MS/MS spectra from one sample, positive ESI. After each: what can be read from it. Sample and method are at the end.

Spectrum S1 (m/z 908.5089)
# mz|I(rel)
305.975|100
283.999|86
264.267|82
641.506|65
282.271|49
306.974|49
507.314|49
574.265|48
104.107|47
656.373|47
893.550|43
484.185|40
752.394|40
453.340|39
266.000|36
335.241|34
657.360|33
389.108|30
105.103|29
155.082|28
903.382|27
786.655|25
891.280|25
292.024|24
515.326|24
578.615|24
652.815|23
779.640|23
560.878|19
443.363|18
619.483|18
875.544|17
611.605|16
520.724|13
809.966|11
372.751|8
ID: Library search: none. No confident formula. Small ions: 105.103 C4H13N2O+, 104.107 C5H14NO+. Possible markers: 104.107 (choline). It comes off at 1094 s.

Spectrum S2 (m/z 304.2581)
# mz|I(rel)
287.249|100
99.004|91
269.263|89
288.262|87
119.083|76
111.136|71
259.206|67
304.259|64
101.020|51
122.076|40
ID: Tentative composition C18H35NNaO+. Another ion of the same compound would help confirm this. Much of the strong signal is not assigned to this ion. It comes off at 1148 s.

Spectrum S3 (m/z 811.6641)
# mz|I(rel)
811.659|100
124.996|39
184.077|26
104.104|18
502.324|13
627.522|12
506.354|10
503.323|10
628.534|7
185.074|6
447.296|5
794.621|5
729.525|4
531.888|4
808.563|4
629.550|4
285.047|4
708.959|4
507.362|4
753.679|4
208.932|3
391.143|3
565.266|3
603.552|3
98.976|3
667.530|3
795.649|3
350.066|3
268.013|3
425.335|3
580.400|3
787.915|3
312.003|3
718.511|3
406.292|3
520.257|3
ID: Tentative composition C47H92N2O6P+. Likely class: Sphingolipids. Estimated probability 0.64. It comes off at 1132 s.
Peak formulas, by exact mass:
811.659 C47H92N2O6P+ precursor
627.522 C36H72N2O4P+
506.354 C26H53NO6P+
503.323 C25H48N2O6P+
502.324 C26H49NO6P+
447.296 C22H44N2O5P+
184.077 C12H10NO+
124.996 C4HN2O3+

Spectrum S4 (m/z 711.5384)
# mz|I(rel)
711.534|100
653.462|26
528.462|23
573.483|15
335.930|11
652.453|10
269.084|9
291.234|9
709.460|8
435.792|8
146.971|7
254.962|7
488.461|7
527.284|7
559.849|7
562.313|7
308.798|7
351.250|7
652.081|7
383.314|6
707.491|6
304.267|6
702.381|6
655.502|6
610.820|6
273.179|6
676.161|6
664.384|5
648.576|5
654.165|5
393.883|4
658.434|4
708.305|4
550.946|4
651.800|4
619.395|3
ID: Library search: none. Candidate ion formulas, none certain: C41H75O9+ (50% of fragment height). It comes off at 1156 s.

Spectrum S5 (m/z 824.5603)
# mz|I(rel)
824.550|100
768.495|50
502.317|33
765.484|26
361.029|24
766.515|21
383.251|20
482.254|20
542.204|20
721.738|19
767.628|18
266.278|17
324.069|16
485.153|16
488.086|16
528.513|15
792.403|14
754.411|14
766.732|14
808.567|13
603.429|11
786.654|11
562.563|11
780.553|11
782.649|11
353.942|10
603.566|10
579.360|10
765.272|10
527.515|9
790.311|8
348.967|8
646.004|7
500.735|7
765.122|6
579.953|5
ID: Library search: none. No confident formula. Mass differences fit C4H8 to 768.495, C3H9N to 765.484. It comes off at 1134 s.

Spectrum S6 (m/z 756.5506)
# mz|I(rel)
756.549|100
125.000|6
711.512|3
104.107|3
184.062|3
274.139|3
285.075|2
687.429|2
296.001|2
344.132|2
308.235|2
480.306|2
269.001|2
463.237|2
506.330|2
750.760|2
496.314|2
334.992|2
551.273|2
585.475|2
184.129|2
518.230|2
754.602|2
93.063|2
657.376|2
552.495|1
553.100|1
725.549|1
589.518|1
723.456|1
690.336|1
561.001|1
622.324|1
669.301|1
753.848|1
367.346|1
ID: Probably PC 34:3, C42H78NO8P, as [M+H]+. It comes off at 1153 s.

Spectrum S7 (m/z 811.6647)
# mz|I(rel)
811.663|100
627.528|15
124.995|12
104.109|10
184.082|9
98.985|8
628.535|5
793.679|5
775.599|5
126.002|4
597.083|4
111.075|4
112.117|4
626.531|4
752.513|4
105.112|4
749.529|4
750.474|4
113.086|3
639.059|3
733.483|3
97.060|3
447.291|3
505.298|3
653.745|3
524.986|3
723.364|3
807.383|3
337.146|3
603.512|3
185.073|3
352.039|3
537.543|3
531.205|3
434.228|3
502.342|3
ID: Tentative composition C47H92N2O6P+. It comes off at 1096 s.

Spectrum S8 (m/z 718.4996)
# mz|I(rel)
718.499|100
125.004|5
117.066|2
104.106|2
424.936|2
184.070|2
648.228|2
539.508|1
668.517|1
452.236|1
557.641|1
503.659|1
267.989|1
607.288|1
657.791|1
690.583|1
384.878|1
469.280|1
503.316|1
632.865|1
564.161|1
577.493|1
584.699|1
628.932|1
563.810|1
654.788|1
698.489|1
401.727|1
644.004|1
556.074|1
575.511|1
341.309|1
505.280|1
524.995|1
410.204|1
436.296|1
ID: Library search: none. No confident formula. Mass differences fit HF to 698.489. Small ions: 104.106 C5H14NO+. Possible markers: 104.106 (choline). It comes off at 1120 s.

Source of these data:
Species: Homo sapiens
MS platform: micrOTOF-Q II
Study design: Hospitalized patients with moderate or severe COVID-19 were enrolled in a randomized trial of chloroquine plus placebo versus chloroquine plus colchicine. Blood samples were profiled by LC-MS metabolomics to describe the clinical profile and systemic inflammation.
Material: blood
Clinical group: COVID-19 (SARS-CoV-2), hospitalized
Extract: acetonitrile-methanol (1:1)
Method: reverse phase C18, ESI positive, micrOTOF-Q II
Dataset: Randomized clinical trial for the treatment of moderate to severe cases of the disease caused by the new coronavirus-2019 with chloroquine and placebo versus chloroquine and colchicine
